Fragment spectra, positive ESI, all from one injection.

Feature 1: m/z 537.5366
254.2503 <13>, 281.2968 <199>, 282.2804 <999> C18H36NO+, 283.2835 <213>, 284.2865 <26>, 299.3061 <231> C18H39N2O+, 300.3080 <43>, 310.3135 <13>, 537.5367 <884> C34H69N2O2+ precursor
Result: Tentatively N-[2-(hexadecanoylamino)ethyl]hexadecanamide, CCCCCCCCCCCCCCCC(=O)NCCNC(=O)CCCCCCCCCCCCCCC or a related isomer (C34H68N2O2, [M+H]+). A better scan would help confirm this. Estimated probability 0.70. RT = 10.4 min.
Chance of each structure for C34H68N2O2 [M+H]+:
N-[2-(hexadecanoylamino)ethyl]hexadecanamide, CCCCCCCCCCCCCCCC(=O)NCCNC(=O)CCCCCCCCCCCCCCC: 0.70
other: 0.30

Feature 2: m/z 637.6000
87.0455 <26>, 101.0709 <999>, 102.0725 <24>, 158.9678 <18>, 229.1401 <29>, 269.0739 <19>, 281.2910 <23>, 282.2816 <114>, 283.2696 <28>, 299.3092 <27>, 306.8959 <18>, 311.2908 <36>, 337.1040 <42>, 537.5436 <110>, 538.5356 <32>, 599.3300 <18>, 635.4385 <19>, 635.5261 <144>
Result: Reads as inorganic or metal-containing ion. A better scan would help confirm this. Estimated probability 0.78. RT = 10.5 min

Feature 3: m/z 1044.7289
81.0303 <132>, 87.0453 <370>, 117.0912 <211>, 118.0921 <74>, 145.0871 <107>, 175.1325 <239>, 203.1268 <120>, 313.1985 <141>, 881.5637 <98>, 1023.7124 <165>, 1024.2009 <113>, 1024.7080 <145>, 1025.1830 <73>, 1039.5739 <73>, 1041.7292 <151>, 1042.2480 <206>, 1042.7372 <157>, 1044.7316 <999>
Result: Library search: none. No confident formula. Fragments with one fitting formula: 117.0912 C6H13O2+. RT = 10.5 min

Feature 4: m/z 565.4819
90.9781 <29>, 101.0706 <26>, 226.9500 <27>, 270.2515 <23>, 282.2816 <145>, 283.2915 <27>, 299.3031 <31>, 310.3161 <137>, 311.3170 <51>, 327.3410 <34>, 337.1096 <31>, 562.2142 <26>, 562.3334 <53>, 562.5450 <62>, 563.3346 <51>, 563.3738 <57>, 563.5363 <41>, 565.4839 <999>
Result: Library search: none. No confident formula. Fragments with one fitting formula: 101.0706 C4H9N2O+. RT = 10.5 min

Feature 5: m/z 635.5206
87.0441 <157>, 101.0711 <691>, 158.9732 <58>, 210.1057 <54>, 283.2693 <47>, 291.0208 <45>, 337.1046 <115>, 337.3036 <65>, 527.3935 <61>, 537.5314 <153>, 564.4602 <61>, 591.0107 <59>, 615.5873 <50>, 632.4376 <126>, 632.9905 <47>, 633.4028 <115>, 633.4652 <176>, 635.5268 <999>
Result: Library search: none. No confident formula. Fragments with one fitting formula: 101.0711 C4H9N2O+, 87.0441 C4H7O2+. RT = 10.5 min

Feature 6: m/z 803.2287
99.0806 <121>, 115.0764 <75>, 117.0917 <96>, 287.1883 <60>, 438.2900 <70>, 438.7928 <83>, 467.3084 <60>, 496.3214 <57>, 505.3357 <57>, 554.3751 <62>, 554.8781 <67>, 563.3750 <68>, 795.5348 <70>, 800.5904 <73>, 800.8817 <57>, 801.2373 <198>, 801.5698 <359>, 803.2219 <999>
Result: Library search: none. No confident formula. Fragments with one fitting formula: 117.0917 C6H13O2+, 99.0806 C6H11O+. RT = 10.6 min

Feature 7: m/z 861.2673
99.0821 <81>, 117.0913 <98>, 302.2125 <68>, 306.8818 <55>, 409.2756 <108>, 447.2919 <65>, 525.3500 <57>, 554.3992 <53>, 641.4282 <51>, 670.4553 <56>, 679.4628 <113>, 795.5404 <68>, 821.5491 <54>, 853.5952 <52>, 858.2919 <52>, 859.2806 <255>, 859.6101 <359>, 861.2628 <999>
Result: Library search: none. No confident formula. Fragments with one fitting formula: 117.0913 C6H13O2+. RT = 10.6 min

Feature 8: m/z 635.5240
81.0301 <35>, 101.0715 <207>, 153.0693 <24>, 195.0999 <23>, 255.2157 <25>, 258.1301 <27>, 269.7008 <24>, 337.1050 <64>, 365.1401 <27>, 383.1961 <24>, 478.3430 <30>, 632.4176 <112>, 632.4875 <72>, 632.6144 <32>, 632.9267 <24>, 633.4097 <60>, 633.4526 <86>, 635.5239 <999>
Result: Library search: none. No confident formula. Fragments with one fitting formula: 101.0715 C4H9N2O+. RT = 10.6 min

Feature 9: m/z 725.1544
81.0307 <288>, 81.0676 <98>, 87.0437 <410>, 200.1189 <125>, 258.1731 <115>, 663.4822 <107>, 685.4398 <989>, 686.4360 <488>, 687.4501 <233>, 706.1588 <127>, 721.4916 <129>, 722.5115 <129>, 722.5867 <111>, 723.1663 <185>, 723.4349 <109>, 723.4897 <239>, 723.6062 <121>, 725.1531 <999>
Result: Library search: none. No confident formula. Fragments with one fitting formula: 87.0437 C4H7O2+. RT = 10.6 min

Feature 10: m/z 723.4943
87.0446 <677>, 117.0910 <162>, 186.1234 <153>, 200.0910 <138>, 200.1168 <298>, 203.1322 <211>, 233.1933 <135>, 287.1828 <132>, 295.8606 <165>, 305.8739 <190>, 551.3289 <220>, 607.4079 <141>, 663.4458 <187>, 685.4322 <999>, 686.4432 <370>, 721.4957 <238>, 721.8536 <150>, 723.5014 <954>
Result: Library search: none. No confident formula. Fragments with one fitting formula: 117.0910 C6H13O2+, 87.0446 C4H7O2+. RT = 10.7 min

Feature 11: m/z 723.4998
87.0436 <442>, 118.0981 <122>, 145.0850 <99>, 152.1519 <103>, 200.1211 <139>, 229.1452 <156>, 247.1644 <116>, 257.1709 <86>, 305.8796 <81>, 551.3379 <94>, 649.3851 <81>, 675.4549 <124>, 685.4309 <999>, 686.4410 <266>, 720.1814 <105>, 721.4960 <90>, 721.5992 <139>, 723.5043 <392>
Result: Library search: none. No confident formula. Fragments with one fitting formula: 118.0981 C4H12N3O+, 87.0436 C4H7O2+. RT = 10.7 min

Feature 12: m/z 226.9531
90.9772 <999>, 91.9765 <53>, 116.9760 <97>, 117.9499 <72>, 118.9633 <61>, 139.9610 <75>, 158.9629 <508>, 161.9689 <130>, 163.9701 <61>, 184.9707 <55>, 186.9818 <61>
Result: Reads as inorganic or metal-containing ion. Estimated probability 0.80. RT = 10.7 min

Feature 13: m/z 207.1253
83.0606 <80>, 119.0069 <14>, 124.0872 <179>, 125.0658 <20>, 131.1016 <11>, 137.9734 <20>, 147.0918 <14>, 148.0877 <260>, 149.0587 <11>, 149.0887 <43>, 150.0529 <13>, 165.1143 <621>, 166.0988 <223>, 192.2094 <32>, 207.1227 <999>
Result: The ion is C10H15N4O+. RT = 10.7 min

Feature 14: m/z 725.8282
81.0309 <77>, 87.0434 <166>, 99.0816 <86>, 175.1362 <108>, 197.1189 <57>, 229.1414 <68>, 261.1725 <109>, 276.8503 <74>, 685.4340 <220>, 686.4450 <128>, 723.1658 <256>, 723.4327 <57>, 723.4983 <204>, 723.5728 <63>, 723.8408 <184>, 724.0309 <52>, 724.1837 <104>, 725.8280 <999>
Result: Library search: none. No confident formula. Fragments with one fitting formula: 87.0434 C4H7O2+. RT = 10.7 min

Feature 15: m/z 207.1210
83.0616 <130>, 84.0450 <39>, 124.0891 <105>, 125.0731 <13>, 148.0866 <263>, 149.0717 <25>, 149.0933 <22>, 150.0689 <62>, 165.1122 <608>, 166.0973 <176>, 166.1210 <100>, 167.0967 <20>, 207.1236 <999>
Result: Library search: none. No confident formula. Fragments with one fitting formula: 84.0450 C4H6NO+. RT = 10.7 min

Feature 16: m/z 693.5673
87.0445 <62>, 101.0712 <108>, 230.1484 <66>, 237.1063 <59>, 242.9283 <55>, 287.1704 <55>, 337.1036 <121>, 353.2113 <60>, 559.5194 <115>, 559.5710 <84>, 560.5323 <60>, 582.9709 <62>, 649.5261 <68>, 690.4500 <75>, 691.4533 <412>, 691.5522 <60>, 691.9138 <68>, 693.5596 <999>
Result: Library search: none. No confident formula. Fragments with one fitting formula: 101.0712 C4H9N2O+, 87.0445 C4H7O2+. RT = 10.7 min

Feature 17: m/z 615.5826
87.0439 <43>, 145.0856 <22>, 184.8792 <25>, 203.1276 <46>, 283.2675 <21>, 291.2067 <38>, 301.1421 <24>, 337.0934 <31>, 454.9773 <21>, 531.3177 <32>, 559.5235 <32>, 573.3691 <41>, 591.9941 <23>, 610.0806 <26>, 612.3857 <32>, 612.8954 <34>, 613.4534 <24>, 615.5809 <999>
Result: Best ion formula, uncertain: C38H76N2NaO2+. This ion alone may not settle the call. RT = 10.8 min

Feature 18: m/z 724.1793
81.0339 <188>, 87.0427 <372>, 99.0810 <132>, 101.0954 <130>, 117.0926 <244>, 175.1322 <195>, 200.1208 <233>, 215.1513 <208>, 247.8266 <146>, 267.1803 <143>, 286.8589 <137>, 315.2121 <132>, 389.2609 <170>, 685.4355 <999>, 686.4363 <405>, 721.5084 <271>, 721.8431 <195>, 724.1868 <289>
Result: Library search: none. No confident formula. Fragments with one fitting formula: 99.0810 C6H11O+, 81.0339 C5H5O+. RT = 10.8 min

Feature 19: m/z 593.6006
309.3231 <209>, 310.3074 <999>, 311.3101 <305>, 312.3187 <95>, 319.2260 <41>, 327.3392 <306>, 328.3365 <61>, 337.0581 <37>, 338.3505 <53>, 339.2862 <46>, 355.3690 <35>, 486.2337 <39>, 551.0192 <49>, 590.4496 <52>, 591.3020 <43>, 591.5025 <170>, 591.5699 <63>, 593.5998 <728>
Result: The ion is C38H77N2O2+. A better scan would help confirm this. RT = 10.8 min

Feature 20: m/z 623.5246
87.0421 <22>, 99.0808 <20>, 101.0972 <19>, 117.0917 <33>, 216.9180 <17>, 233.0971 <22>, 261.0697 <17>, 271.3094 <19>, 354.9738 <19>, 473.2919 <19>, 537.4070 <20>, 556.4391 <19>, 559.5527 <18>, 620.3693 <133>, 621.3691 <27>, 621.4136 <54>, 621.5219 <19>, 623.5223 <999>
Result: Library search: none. No confident formula. Fragments with one fitting formula: 117.0917 C6H13O2+, 99.0808 C6H11O+. RT = 10.8 min

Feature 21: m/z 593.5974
184.1710 <21>, 308.3264 <35>, 309.2933 <27>, 309.3271 <173> C20H41N2+, 310.3107 <999> C20H40NO+, 311.2521 <24>, 311.3141 <355>, 312.3195 <55>, 327.3340 <201>, 328.3374 <130>, 337.1152 <35>, 338.3381 <23>, 509.0497 <23>, 518.2830 <23>, 591.4044 <24>, 591.4462 <43>, 591.4967 <79>, 593.5980 <530> C38H77N2O2+ precursor
Result: Tentatively CCCCCCCCCCCCCCCCCC(=O)NCCNC(=O)CCCCCCCCCCCCCCCCC or a related isomer (C38H76N2O2, [M+H]+). A better scan would help confirm this. Estimated probability 0.62. RT = 10.8 min.
Chance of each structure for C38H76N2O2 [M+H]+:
CCCCCCCCCCCCCCCCCC(=O)NCCNC(=O)CCCCCCCCCCCCCCCCC: 0.62
CC(C)CCCCCCCCCCCCCCC(=O)NCCNC(=O)CCCCCCCCCCCCCCC(C)C: 0.04
other: 0.34

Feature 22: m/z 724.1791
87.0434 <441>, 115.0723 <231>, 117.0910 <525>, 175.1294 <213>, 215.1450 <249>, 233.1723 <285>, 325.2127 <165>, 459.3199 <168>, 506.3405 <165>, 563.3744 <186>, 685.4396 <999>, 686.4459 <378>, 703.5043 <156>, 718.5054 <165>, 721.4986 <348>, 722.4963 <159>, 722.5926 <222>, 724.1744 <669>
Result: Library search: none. No confident formula. Fragments with one fitting formula: 117.0910 C6H13O2+, 87.0434 C4H7O2+. RT = 10.8 min

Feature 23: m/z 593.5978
174.9520 <25>, 226.9507 <36>, 282.2806 <62>, 309.3286 <184>, 310.3118 <999> C20H40NO+, 311.3126 <161>, 312.3165 <75>, 327.2921 <45>, 327.3355 <174> C20H43N2O+, 328.3499 <48>, 338.3338 <31>, 338.3511 <30>, 365.1394 <28>, 551.3058 <27>, 590.5760 <27>, 591.3876 <25>, 591.4940 <101>, 593.6004 <586> C38H77N2O2+ precursor
Result: Tentatively CCCCCCCCCCCCCCCCCC(=O)NCCNC(=O)CCCCCCCCCCCCCCCCC or a related isomer (C38H76N2O2, [M+H]+). A better scan would help confirm this. Estimated probability 0.62. RT = 10.8 min.
Chance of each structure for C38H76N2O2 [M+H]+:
CCCCCCCCCCCCCCCCCC(=O)NCCNC(=O)CCCCCCCCCCCCCCCCC: 0.62
CC(C)CCCCCCCCCCCCCCC(=O)NCCNC(=O)CCCCCCCCCCCCCCC(C)C: 0.05
other: 0.33

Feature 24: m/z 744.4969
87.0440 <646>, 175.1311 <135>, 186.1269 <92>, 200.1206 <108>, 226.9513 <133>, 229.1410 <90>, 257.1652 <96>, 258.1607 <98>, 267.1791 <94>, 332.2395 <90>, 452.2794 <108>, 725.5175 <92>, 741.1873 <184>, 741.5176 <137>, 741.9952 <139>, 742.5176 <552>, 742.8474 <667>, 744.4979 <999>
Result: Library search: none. No confident formula. Fragments with one fitting formula: 87.0440 C4H7O2+. RT = 10.9 min

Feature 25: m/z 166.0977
83.0591 <40>, 84.0438 <23>, 85.0669 <16>, 106.0257 <16>, 123.0874 <10>, 123.1443 <18>, 124.0864 <985> C6H10N3+, 124.1263 <10>, 125.0731 <63>, 125.0908 <102>, 166.0979 <999> C8H12N3O+ precursor
Result: Ion C8H12N3O+, likely [M+H]+ of C8H11N3O; structure open. A better scan would help confirm this. Estimated probability 0.90. RT = 11.0 min.
Chance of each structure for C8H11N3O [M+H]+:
CC(=O)Nc1cnc(C)nc1C (in silico): 0.07
N-(2,5-dimethylpyrimidin-4-yl)acetamide, CC(=O)Nc1nc(C)ncc1C (in silico): 0.06
N-(4,6-dimethylpyrimidin-2-yl)acetamide, CC(=O)Nc1nc(C)cc(C)n1: 0.05
1-(4,6-dimethyl-1,3,5-triazin-2-yl)propan-2-one, CC(=O)Cc1nc(C)nc(C)n1: 0.05
other: 0.77

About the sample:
Acquired on: maXis
Run type: blank
Project: Danone fermentation study
MassIVE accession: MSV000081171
